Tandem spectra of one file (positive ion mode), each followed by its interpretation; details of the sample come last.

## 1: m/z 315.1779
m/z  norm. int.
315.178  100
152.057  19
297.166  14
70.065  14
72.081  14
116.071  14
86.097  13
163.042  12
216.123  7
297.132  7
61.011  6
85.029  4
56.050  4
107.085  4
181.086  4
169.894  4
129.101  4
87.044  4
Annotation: Fragments with one fitting formula: 116.071 C5H10NO2+, 107.085 C8H11+, 87.044 C4H7O2+, 86.097 C5H12N+, 85.029 C4H5O2+, 72.081 C4H10N+, 70.065 C4H8N+, 56.050 C3H6N+. Often a marker: 86.097 (leucine or isoleucine immonium), 70.065 (proline immonium); isomers are possible. Retention 1.2 min.

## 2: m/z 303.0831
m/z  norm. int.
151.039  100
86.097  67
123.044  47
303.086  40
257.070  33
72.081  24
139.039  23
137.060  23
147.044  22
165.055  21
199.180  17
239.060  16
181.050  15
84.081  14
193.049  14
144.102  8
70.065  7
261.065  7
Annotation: Fragments with one fitting formula: 123.044 C7H7O2+, 86.097 C5H12N+, 84.081 C5H10N+, 72.081 C4H10N+, 70.065 C4H8N+. Often a marker: 86.097 (leucine or isoleucine immonium); isomers are possible. Candidate ion formulas, none certain: C11H15N2O8+ (score 0.30, explains 79%). Retention 1.4 min.

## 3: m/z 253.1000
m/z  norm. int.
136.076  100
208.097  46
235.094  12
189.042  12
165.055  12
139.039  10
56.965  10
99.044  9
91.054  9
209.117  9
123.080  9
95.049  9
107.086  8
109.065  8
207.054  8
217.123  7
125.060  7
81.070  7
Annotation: Fragments with one fitting formula: 107.086 C8H11+, 99.044 C5H7O2+, 91.054 C7H7+, 81.070 C6H9+. Retention 1.6 min.

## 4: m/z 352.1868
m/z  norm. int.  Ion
120.081  100  C8H10N+
219.150  43  C13H19N2O+
72.081  42  C4H10N+
136.076  35  C8H10NO+
235.144  20  C13H19N2O2+
86.096  14  C5H12N+
217.074  12  C12H11NO3+•
247.144  7  C14H19N2O2+
191.118  7  C11H15N2O+
183.100  6
199.064  6
105.070  6  C8H9+
247.012  6
122.097  6  C8H12N+
70.066  5  C4H8N+
89.060  5
133.842  5
84.081  5  C5H10N+
Annotation: [M+H]+ of C17H25N3O5; a weak lead is Phe-Val-Ser, CC(C)C(NC(=O)C(N)Cc1ccccc1)C(=O)NC(CO)C(=O)O or something close to it. Retention 0.8 min.
Chance of each structure for C17H25N3O5 [M+H]+: Phe-Val-Ser, CC(C)C(NC(=O)C(N)Cc1ccccc1)C(=O)NC(CO)C(=O)O, p=34% | Phe-Ser-Val, CC(C)C(NC(=O)C(CO)NC(=O)C(N)Cc1ccccc1)C(=O)O, p=6% | none of these, p=60%

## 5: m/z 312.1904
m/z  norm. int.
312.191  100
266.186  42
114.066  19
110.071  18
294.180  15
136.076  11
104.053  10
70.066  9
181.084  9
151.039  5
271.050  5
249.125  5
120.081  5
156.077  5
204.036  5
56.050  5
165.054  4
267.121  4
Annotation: Mass differences fit H2O to 294.180, CH2O2 to 266.186. Candidate ion formulas, none certain: C15H26N3O4+ (score 0.76, explains 78%). Top candidate: [M+H]+ of C15H25N3O4. If C15H26N3O4+: peaks explained: 294.180 C15H24N3O3+, 266.186 C14H24N3O2+, 249.125 C13H17N2O3+, 165.054 C9H9O3+, 156.077 C6H10N3O2+, 151.039 C8H7O3+, 136.076 C8H10NO+, 120.081 C8H10N+, 114.066 C4H8N3O+, 110.071 C5H8N3+, 70.066 C4H8N+, 56.050 C3H6N+. Retention 1.2 min.

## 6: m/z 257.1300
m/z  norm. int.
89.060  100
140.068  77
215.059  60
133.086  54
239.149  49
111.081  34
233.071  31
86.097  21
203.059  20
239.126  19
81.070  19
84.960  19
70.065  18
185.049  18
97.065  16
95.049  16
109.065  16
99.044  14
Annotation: Fragments with one fitting formula: 89.060 C4H9O2+, 86.097 C5H12N+, 81.070 C6H9+, 70.065 C4H8N+. Often a marker: 89.060 (polyethylene glycol unit), 86.097 (leucine or isoleucine immonium), 70.065 (proline immonium); isomers are possible. Retention 0.6 min.

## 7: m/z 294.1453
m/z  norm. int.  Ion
276.134  100  C14H18N3O3+ (loss of H2O)
120.081  90  C8H10N+
166.086  73  C9H12NO2+
83.061  67  C4H7N2+
231.113  53  C13H15N2O2+ (loss of CH5NO2)
84.045  46  C4H6NO+
277.117  35  C14H17N2O4+ (loss of NH3)
86.097  27  C5H12N+
230.129  14  C13H16N3O+ (loss of CH2O2 + H2O)
72.081  14  C4H10N+
101.071  12  C4H9N2O+
95.049  9  C6H7O+
186.092  6  C12H12NO+
229.002  5
243.967  5
70.066  5  C4H8N+
107.086  5  C8H11+
99.044  5  C5H7O2+
Annotation: [M+H]+ of C14H19N3O4; a weak lead is Gln-Phe, NC(=O)CCC(N)C(=O)NC(Cc1ccccc1)C(=O)O or something close to it. Class: Carboxylic acids and derivatives. Retention 0.9 min.
Chance of each structure for C14H19N3O4 [M+H]+: Gln-Phe, NC(=O)CCC(N)C(=O)NC(Cc1ccccc1)C(=O)O, p=67% | none of these, p=33%

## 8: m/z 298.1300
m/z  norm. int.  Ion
168.033  100  C4H10NO4S+
126.022  83  C2H8NO3S+
120.081  57  C8H10N+
89.060  48  C4H9O2+
138.022  33  C3H8NO3S+
263.149  23
113.060  21  C6H9O2+
298.132  18  C11H24NO6S+ precursor
177.112  17  C8H17O4+
133.086  17
136.076  14  C8H10NO+
87.044  13  C4H7O2+
262.111  12  C11H20NO4S+ (loss of 2 H2O)
210.112  11  C11H16NO3+ (loss of H8O3S)
95.086  10  C7H11+
108.011  8  C2H6NO2S+
86.097  8  C5H12N+
121.084  7
Annotation: C11H24NO6S+; most likely C11H23NO6S as [M+H]+. No structure assigned. Retention 1.9 min.

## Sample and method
Source: Homo sapiens
Mass spectrometer: Q Exactive
Material: vagina
Clinical group: healthy
Method: C18 positive ESI, Q Exactive
Extract: ethanol-water (9:1)
Study: Amerindians UrbanizationGradient
Repository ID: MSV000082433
